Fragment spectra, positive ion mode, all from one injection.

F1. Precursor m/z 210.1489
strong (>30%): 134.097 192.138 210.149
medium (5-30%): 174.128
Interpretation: [M+H]+ of C12H19NO2, probably 1-[N-(2-hydroxypropyl)anilino]propan-2-ol, CC(O)CN(CC(C)O)c1ccccc1. Likely class: Organonitrogen compounds. Eluted at 334 s.
Fragment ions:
- 134.097: C9H12N+ (C3H8O2 lost)
- 174.128: C12H16N+ (2 H2O lost)
- 192.138: C12H18NO+ (H2O lost)
- 210.149: C12H20NO2+ (precursor)
Candidates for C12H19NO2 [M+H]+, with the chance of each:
- 1-[N-(2-hydroxypropyl)anilino]propan-2-ol, CC(O)CN(CC(C)O)c1ccccc1 (0.71)
- 1-[2-(2-hydroxypropylamino)phenyl]propan-2-ol, CC(O)CNc1ccccc1CC(C)O (0.04)
- not listed (0.25)

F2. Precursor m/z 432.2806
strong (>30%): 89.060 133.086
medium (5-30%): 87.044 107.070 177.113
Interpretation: [M+NH4]+ of C18H38O10, probably Nonaethylene glycol, OCCOCCOCCOCCOCCOCCOCCOCCOCCO. Likely class: Organooxygen compounds. Eluted at 335 s.
Fragment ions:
- 87.044: C4H7O2+
- 89.060: C4H9O2+ (*CCOCCO)
- 107.070: C4H11O3+ (*OCCOCCO)
- 133.086: C6H13O3+ (*CCOCCOCCO)
- 177.113: C8H17O4+ (*CCOCCOCCOCCO)
Candidates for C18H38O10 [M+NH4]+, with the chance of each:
- Nonaethylene glycol, OCCOCCOCCOCCOCCOCCOCCOCCOCCO (0.86)
- not listed (0.14)

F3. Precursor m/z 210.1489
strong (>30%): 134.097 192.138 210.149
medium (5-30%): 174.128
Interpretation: [M+H]+ of C12H19NO2, probably 1-[N-(2-hydroxypropyl)anilino]propan-2-ol, CC(O)CN(CC(C)O)c1ccccc1. Likely class: Organonitrogen compounds. Eluted at 335 s.
Fragment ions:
- 134.097: C9H12N+ (C3H8O2 lost)
- 174.128: C12H16N+ (2 H2O lost)
- 192.138: C12H18NO+ (H2O lost)
- 210.149: C12H20NO2+ (precursor)
Candidates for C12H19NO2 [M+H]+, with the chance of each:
- 1-[N-(2-hydroxypropyl)anilino]propan-2-ol, CC(O)CN(CC(C)O)c1ccccc1 (0.71)
- 1-[2-(2-hydroxypropylamino)phenyl]propan-2-ol, CC(O)CNc1ccccc1CC(C)O (0.04)
- not listed (0.25)

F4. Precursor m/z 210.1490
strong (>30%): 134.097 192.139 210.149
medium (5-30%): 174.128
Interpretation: [M+H]+ of C12H19NO2, probably 1-[N-(2-hydroxypropyl)anilino]propan-2-ol, CC(O)CN(CC(C)O)c1ccccc1. Likely class: Organonitrogen compounds. Eluted at 343 s.
Fragment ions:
- 134.097: C9H12N+ (C3H8O2 lost)
- 174.128: C12H16N+ (2 H2O lost)
- 192.139: C12H18NO+ (H2O lost)
- 210.149: C12H20NO2+ (precursor)
Candidates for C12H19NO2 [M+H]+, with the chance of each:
- 1-[N-(2-hydroxypropyl)anilino]propan-2-ol, CC(O)CN(CC(C)O)c1ccccc1 (0.71)
- 1-[2-(2-hydroxypropylamino)phenyl]propan-2-ol, CC(O)CNc1ccccc1CC(C)O (0.04)
- not listed (0.25)

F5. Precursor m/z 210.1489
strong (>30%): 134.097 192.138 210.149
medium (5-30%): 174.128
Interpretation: [M+H]+ of C12H19NO2, probably 1-[N-(2-hydroxypropyl)anilino]propan-2-ol, CC(O)CN(CC(C)O)c1ccccc1. Likely class: Organonitrogen compounds. Eluted at 344 s.
Fragment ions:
- 134.097: C9H12N+ (C3H8O2 lost)
- 174.128: C12H16N+ (2 H2O lost)
- 192.138: C12H18NO+ (H2O lost)
- 210.149: C12H20NO2+ (precursor)
Candidates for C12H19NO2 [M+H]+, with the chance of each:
- 1-[N-(2-hydroxypropyl)anilino]propan-2-ol, CC(O)CN(CC(C)O)c1ccccc1 (0.71)
- 1-[2-(2-hydroxypropylamino)phenyl]propan-2-ol, CC(O)CNc1ccccc1CC(C)O (0.04)
- not listed (0.25)

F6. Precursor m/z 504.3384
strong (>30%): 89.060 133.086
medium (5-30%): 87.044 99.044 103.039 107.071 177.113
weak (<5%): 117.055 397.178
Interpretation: Ion C22H50NO11+, likely [M+NH4]+ of C22H46O11; structure open. Likely class: Organooxygen compounds. Eluted at 344 s.
Fragment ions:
- 87.044: C4H7O2+
- 89.060: C4H9O2+
- 99.044: C5H7O2+
- 103.039: C4H7O3+
- 107.071: C4H11O3+
- 117.055: C5H9O3+
- 133.086: C6H13O3+
Candidates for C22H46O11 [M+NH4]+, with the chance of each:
- CCOCCOCCOCCOCCOCCOCCOCCOCCOCCOCCO (0.10)
- OCCOCCOCCOCCOCCCCOCCOCCOCCOCCOCCO (0.07)
- not listed (0.83)

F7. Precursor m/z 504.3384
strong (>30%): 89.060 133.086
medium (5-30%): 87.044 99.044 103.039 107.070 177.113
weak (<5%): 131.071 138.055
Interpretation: Ion C22H50NO11+, likely [M+NH4]+ of C22H46O11; structure open. Likely class: Organooxygen compounds. Eluted at 358 s.
Fragment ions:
- 87.044: C4H7O2+
- 89.060: C4H9O2+
- 99.044: C5H7O2+
- 103.039: C4H7O3+
- 107.070: C4H11O3+
- 131.071: C6H11O3+
- 133.086: C6H13O3+
- 177.113: C8H17O4+
Candidates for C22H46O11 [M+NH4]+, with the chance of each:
- CCOCCOCCOCCOCCOCCOCCOCCOCCOCCOCCO (0.10)
- OCCOCCOCCOCCOCCCCOCCOCCOCCOCCOCCO (0.07)
- not listed (0.83)

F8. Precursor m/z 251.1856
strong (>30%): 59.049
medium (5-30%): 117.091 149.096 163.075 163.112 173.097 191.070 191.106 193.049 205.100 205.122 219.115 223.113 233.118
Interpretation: Composition C12H27O5+; not identified further. A better scan would help confirm this. Eluted at 399 s.

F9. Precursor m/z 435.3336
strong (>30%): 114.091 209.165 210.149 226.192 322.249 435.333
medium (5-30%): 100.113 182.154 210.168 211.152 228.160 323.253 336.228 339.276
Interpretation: Best ion formula, uncertain: C24H43N4O3+. Eluted at 403 s.
Fragment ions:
- 114.091: C6H12NO+
- 182.154: C11H20NO+
- 209.165: C12H21N2O+
- 210.149: C12H20NO2+
- 226.192: C12H24N3O+
- 228.160: C12H22NO3+
- 322.249: C18H32N3O2+
- 336.228: C18H30N3O3+ (C6H13N lost)
- 339.276: C18H35N4O2+ (C6H8O lost)
- 435.333: C24H43N4O3+ (precursor)

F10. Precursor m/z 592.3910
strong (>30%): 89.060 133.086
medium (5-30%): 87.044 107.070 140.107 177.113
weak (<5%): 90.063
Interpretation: Ion C26H58NO13+, likely [M+NH4]+ of C26H54O13; structure open. Likely class: Organooxygen compounds. Eluted at 412 s.
Fragment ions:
- 87.044: C4H7O2+
- 89.060: C4H9O2+
- 107.070: C4H11O3+
- 133.086: C6H13O3+
- 177.113: C8H17O4+
Candidates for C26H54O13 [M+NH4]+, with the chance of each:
- CCOCCOCCOCCOCCOCCOCCOCCOCCOCCOCCOCCOCCO (0.43)
- OCCOCCOCCOCCOCCOCCCCOCCOCCOCCOCCOCCOCCO (0.05)
- not listed (0.52)

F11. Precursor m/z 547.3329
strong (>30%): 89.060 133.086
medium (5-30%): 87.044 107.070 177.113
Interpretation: [M+H]+ of C24H50O13, probably dodecaethylene glycol, OCCOCCOCCOCCOCCOCCOCCOCCOCCOCCOCCOCCO. Likely class: Organooxygen compounds. Eluted at 413 s.
Fragment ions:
- 87.044: C4H7O2+
- 89.060: C4H9O2+ (*CCOCCO)
- 107.070: C4H11O3+ (*OCCOCCO)
- 133.086: C6H13O3+ (*CCOCCOCCO)
- 177.113: C8H17O4+ (*CCOCCOCCOCCO)
Candidates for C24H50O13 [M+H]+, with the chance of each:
- dodecaethylene glycol, OCCOCCOCCOCCOCCOCCOCCOCCOCCOCCOCCOCCO (0.84)
- not listed (0.16)

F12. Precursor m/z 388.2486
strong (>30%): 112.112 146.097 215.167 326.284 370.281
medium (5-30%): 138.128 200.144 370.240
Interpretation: Low-mass fragments fit 146.097 C10H12N+, 138.128 C9H16N+, 112.112 C7H14N+. Eluted at 417 s.

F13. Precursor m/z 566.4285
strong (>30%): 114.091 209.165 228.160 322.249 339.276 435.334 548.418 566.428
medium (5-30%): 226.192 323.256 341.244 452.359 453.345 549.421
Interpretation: Best ion formula, uncertain: C30H56N5O5+. Eluted at 437 s.
Fragment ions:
- 114.091: C6H12NO+
- 209.165: C12H21N2O+
- 226.192: C12H24N3O+
- 228.160: C12H22NO3+
- 322.249: C18H32N3O2+
- 323.256: C18H33N3O2+•
- 339.276: C18H35N4O2+
- 341.244: C18H33N2O4+
- 435.334: C24H43N4O3+
- 452.359: C24H46N5O3+
- 453.345: C24H45N4O4+
- 548.418: C30H54N5O4+ (H2O lost)
- 566.428: C30H56N5O5+ (precursor)
Candidates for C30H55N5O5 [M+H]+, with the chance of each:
- O=C1CCCCCNC(=O)CCCCCNC(=O)CCCCCNC(=O)CCCCCNC(=O)CCCCCN1 (0.11)
- N#CCCCCCNC(=O)CCCCCNC(=O)CCCCCNC(=O)CCCCCNC(=O)CCCCCO (in silico) (0.07)
- not listed (0.82)

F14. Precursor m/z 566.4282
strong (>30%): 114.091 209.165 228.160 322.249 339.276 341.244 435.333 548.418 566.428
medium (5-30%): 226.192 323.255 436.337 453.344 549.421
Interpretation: Best ion formula, uncertain: C30H56N5O5+. Eluted at 438 s.
Fragment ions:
- 114.091: C6H12NO+
- 209.165: C12H21N2O+
- 226.192: C12H24N3O+
- 228.160: C12H22NO3+
- 322.249: C18H32N3O2+
- 339.276: C18H35N4O2+
- 341.244: C18H33N2O4+
- 435.333: C24H43N4O3+
- 453.344: C24H45N4O4+
- 548.418: C30H54N5O4+ (H2O lost)
- 566.428: C30H56N5O5+ (precursor)
Candidates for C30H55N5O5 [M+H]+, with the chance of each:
- O=C1CCCCCNC(=O)CCCCCNC(=O)CCCCCNC(=O)CCCCCNC(=O)CCCCCN1 (0.11)
- N#CCCCCCNC(=O)CCCCCNC(=O)CCCCCNC(=O)CCCCCNC(=O)CCCCCO (in silico) (0.07)
- not listed (0.82)

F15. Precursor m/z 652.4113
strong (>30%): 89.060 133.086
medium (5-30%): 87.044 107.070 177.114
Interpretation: [M+NH4]+ of C28H58O15, probably HO-PEG14-OH, OCCOCCOCCOCCOCCOCCOCCOCCOCCOCCOCCOCCOCCOCCO. Likely class: Organooxygen compounds. Eluted at 443 s.
Fragment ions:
- 87.044: C4H7O2+
- 89.060: C4H9O2+ (*CCOCCO)
- 107.070: C4H11O3+ (*OCCOCCO)
- 133.086: C6H13O3+ (*CCOCCOCCO)
Candidates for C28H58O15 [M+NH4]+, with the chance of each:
- HO-PEG14-OH, OCCOCCOCCOCCOCCOCCOCCOCCOCCOCCOCCOCCOCCOCCO (0.86)
- not listed (0.14)

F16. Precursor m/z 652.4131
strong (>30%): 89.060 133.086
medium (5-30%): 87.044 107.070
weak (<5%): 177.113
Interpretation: [M+NH4]+ of C28H58O15, probably HO-PEG14-OH, OCCOCCOCCOCCOCCOCCOCCOCCOCCOCCOCCOCCOCCOCCO. Likely class: Organooxygen compounds. Eluted at 445 s.
Fragment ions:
- 87.044: C4H7O2+
- 89.060: C4H9O2+ (*CCOCCO)
- 107.070: C4H11O3+ (*OCCOCCO)
- 133.086: C6H13O3+ (*CCOCCOCCO)
- 177.113: C8H17O4+ (*CCOCCOCCOCCO)
Candidates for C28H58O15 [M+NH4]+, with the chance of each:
- HO-PEG14-OH, OCCOCCOCCOCCOCCOCCOCCOCCOCCOCCOCCOCCOCCOCCO (0.86)
- not listed (0.14)

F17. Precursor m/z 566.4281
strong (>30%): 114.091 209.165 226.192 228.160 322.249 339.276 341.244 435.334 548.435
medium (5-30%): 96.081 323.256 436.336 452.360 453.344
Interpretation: Best ion formula, uncertain: C30H56N5O5+. Eluted at 446 s.
Fragment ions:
- 96.081: C6H10N+
- 114.091: C6H12NO+
- 209.165: C12H21N2O+
- 226.192: C12H24N3O+
- 228.160: C12H22NO3+
- 322.249: C18H32N3O2+
- 323.256: C18H33N3O2+•
- 339.276: C18H35N4O2+
- 341.244: C18H33N2O4+
- 435.334: C24H43N4O3+
- 452.360: C24H46N5O3+
- 453.344: C24H45N4O4+
Candidates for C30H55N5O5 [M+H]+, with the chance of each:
- O=C1CCCCCNC(=O)CCCCCNC(=O)CCCCCNC(=O)CCCCCNC(=O)CCCCCN1 (0.11)
- N#CCCCCCNC(=O)CCCCCNC(=O)CCCCCNC(=O)CCCCCNC(=O)CCCCCO (in silico) (0.07)
- not listed (0.82)

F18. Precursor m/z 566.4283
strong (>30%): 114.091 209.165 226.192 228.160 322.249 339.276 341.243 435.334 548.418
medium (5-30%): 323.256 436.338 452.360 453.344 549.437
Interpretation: Best ion formula, uncertain: C30H56N5O5+. Eluted at 447 s.
Fragment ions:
- 114.091: C6H12NO+
- 209.165: C12H21N2O+
- 226.192: C12H24N3O+
- 228.160: C12H22NO3+
- 322.249: C18H32N3O2+
- 339.276: C18H35N4O2+
- 341.243: C18H33N2O4+
- 435.334: C24H43N4O3+
- 452.360: C24H46N5O3+
- 453.344: C24H45N4O4+
- 548.418: C30H54N5O4+ (H2O lost)
Candidates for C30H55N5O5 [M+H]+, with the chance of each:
- O=C1CCCCCNC(=O)CCCCCNC(=O)CCCCCNC(=O)CCCCCNC(=O)CCCCCN1 (0.11)
- N#CCCCCCNC(=O)CCCCCNC(=O)CCCCCNC(=O)CCCCCNC(=O)CCCCCO (in silico) (0.07)
- not listed (0.82)

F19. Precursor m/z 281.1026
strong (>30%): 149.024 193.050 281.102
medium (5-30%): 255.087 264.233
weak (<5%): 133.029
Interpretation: Best ion formula, uncertain: C14H17O6+. Eluted at 448 s.
Fragment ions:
- 133.029: C8H5O2+
- 149.024: C8H5O3+
- 193.050: C10H9O4+ (C4H8O2 lost)
- 255.087: C12H15O6+ (C2H2 lost)
- 281.102: C14H17O6+ (precursor)
Candidates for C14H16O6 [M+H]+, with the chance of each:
- O=C1OCCOCCOCCOC(=O)c2cccc1c2 (0.26)
- O=C1OCCOCCOCCOC(=O)c2ccccc21 (in silico) (0.03)
- not listed (0.71)

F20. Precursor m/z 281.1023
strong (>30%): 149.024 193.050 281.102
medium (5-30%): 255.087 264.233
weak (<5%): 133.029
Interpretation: Best ion formula, uncertain: C14H17O6+. Eluted at 449 s.
Fragment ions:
- 133.029: C8H5O2+
- 149.024: C8H5O3+
- 193.050: C10H9O4+ (C4H8O2 lost)
- 255.087: C12H15O6+ (C2H2 lost)
- 281.102: C14H17O6+ (precursor)
Candidates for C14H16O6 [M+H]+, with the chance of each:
- O=C1OCCOCCOCCOC(=O)c2cccc1c2 (0.26)
- O=C1OCCOCCOCCOC(=O)c2ccccc21 (in silico) (0.03)
- not listed (0.71)

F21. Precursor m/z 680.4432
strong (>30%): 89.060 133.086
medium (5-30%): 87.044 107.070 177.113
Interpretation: Ion C30H66NO15+, likely [M+NH4]+ of C30H62O15; structure open. Likely class: Organooxygen compounds. Eluted at 450 s.
Fragment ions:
- 87.044: C4H7O2+
- 89.060: C4H9O2+
- 107.070: C4H11O3+
- 133.086: C6H13O3+
- 177.113: C8H17O4+
Candidates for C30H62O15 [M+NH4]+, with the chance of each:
- CCOCCOCCOCCOCCOCCOCCOCCOCCOCCOCCOCCOCCOCCOCCO (0.43)
- OCCOCCOCCOCCOCCOCCOCCCCOCCOCCOCCOCCOCCOCCOCCO (0.17)
- not listed (0.40)

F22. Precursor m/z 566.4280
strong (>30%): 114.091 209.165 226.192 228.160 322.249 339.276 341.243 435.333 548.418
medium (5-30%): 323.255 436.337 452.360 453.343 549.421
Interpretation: Best ion formula, uncertain: C30H56N5O5+. Eluted at 456 s.
Fragment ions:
- 114.091: C6H12NO+
- 209.165: C12H21N2O+
- 226.192: C12H24N3O+
- 228.160: C12H22NO3+
- 322.249: C18H32N3O2+
- 339.276: C18H35N4O2+
- 341.243: C18H33N2O4+
- 435.333: C24H43N4O3+
- 452.360: C24H46N5O3+
- 453.343: C24H45N4O4+
- 548.418: C30H54N5O4+ (H2O lost)
Candidates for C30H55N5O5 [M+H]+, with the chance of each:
- O=C1CCCCCNC(=O)CCCCCNC(=O)CCCCCNC(=O)CCCCCNC(=O)CCCCCN1 (0.11)
- N#CCCCCCNC(=O)CCCCCNC(=O)CCCCCNC(=O)CCCCCNC(=O)CCCCCO (in silico) (0.07)
- not listed (0.82)

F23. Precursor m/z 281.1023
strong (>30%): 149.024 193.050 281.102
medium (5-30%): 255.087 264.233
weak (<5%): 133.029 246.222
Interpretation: Best ion formula, uncertain: C14H17O6+. Eluted at 457 s.
Fragment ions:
- 133.029: C8H5O2+
- 149.024: C8H5O3+
- 193.050: C10H9O4+ (C4H8O2 lost)
- 255.087: C12H15O6+ (C2H2 lost)
- 281.102: C14H17O6+ (precursor)
Candidates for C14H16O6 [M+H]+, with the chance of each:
- O=C1OCCOCCOCCOC(=O)c2cccc1c2 (0.26)
- O=C1OCCOCCOCCOC(=O)c2ccccc21 (in silico) (0.03)
- not listed (0.71)

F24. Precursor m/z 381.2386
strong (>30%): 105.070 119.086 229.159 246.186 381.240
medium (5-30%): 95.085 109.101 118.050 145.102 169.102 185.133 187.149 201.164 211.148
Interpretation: Tentative formulas, best first: C20H33N2O5+ 0.78. Top candidate: [M+H]+ of C20H32N2O5. Under C20H33N2O5+: assigned ions: 246.186 C16H24NO+, 229.159 C16H21O+, 201.164 C15H21+, 187.149 C14H19+, 185.133 C14H17+, 169.102 C13H13+, 145.102 C11H13+, 119.086 C9H11+, 118.050 C4H8NO3+, 109.101 C8H13+, 105.070 C8H9+, 95.085 C7H11+. Eluted at 458 s.

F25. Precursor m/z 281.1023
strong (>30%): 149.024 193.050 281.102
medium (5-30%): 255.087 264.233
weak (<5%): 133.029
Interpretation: Best ion formula, uncertain: C14H17O6+. Eluted at 458 s.
Fragment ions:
- 133.029: C8H5O2+
- 149.024: C8H5O3+
- 193.050: C10H9O4+ (C4H8O2 lost)
- 255.087: C12H15O6+ (C2H2 lost)
- 281.102: C14H17O6+ (precursor)
Candidates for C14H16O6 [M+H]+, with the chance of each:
- O=C1OCCOCCOCCOC(=O)c2cccc1c2 (0.26)
- O=C1OCCOCCOCCOC(=O)c2ccccc21 (in silico) (0.03)
- not listed (0.71)

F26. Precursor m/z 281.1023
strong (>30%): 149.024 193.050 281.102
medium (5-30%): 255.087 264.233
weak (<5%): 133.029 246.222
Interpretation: Best ion formula, uncertain: C14H17O6+. Eluted at 465 s.
Fragment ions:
- 133.029: C8H5O2+
- 149.024: C8H5O3+
- 193.050: C10H9O4+ (C4H8O2 lost)
- 255.087: C12H15O6+ (C2H2 lost)
- 281.102: C14H17O6+ (precursor)
Candidates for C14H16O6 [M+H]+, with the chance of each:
- O=C1OCCOCCOCCOC(=O)c2cccc1c2 (0.26)
- O=C1OCCOCCOCCOC(=O)c2ccccc21 (in silico) (0.03)
- not listed (0.71)

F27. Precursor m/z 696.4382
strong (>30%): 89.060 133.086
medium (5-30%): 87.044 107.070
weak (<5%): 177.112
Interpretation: [M+NH4]+ of C30H62O16, probably HO-PEG15-OH, OCCOCCOCCOCCOCCOCCOCCOCCOCCOCCOCCOCCOCCOCCOCCO. Likely class: Organooxygen compounds. Eluted at 465 s.
Fragment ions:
- 87.044: C4H7O2+
- 89.060: C4H9O2+ (*CCOCCO)
- 107.070: C4H11O3+ (*OCCOCCO)
- 133.086: C6H13O3+ (*CCOCCOCCO)
- 177.112: C8H17O4+ (*CCOCCOCCOCCO)
Candidates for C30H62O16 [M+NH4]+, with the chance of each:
- HO-PEG15-OH, OCCOCCOCCOCCOCCOCCOCCOCCOCCOCCOCCOCCOCCOCCOCCO (0.89)
- not listed (0.11)

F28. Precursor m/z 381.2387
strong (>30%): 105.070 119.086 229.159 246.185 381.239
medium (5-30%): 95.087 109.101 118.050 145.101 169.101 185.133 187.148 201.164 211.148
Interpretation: Low-mass fragments fit 169.101 C13H13+, 145.101 C11H13+, 119.086 C9H11+, 118.050 C4H8NO3+, 109.101 C8H13+, 105.070 C8H9+. Tentative formulas, best first: C20H33N2O5+ 0.49. Eluted at 467 s.

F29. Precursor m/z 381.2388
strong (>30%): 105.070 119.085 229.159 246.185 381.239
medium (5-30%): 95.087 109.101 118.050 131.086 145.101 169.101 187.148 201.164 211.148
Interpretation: Tentative formulas, best first: C20H33N2O5+ 0.59. Under C20H33N2O5+: fragment formulas: 246.185 C16H24NO+, 229.159 C16H21O+, 201.164 C15H21+, 187.148 C14H19+, 169.101 C13H13+, 145.101 C11H13+, 131.086 C10H11+, 119.085 C9H11+, 118.050 C4H8NO3+, 109.101 C8H13+, 105.070 C8H9+. Eluted at 468 s.

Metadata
Source given for the study: environmental samples
MS platform: Q Exactive
Preparation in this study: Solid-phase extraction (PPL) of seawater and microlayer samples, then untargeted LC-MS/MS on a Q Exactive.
Extract: solid-phase extraction (PPL)
Material: total organic matter
Setting: seaspray mesocosm
Project: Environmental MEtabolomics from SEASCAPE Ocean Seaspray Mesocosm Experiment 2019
